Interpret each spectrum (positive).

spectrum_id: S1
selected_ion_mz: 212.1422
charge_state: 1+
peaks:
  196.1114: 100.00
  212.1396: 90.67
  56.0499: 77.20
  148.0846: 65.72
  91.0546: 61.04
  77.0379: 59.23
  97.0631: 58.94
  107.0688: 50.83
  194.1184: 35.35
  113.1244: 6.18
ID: Low-mass fragments fit 91.0546 C7H7+, 77.0379 C6H5+, 56.0499 C3H6N+. Often a marker: 91.0546 (benzyl or tropylium); isomers are possible. No formula scored well. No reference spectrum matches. tR 14.4 min.

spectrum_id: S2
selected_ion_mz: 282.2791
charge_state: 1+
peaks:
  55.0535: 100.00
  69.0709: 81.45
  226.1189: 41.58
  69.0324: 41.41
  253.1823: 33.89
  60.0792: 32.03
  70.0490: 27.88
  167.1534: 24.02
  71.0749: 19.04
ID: Ion formula C18H36NO+; adduct and structure open. tR 14.0 min.

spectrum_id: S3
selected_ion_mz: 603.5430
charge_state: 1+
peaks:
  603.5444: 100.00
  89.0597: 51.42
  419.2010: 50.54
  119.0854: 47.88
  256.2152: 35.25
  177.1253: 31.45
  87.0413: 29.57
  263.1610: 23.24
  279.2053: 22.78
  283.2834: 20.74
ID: Low-mass fragments fit 119.0854 C9H11+, 89.0597 C4H9O2+. Often a marker: 89.0597 (polyethylene glycol unit); isomers are possible. No formula scored well. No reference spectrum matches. tR 12.2 min.

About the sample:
Organism or sample type: Tunicata
MS platform: 6545 Q-TOF LC/MS
Preparation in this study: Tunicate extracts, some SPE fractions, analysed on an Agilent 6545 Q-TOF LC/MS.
Material: tunicate
Method: Agilent 6545 Q-TOF LC/MS
Project: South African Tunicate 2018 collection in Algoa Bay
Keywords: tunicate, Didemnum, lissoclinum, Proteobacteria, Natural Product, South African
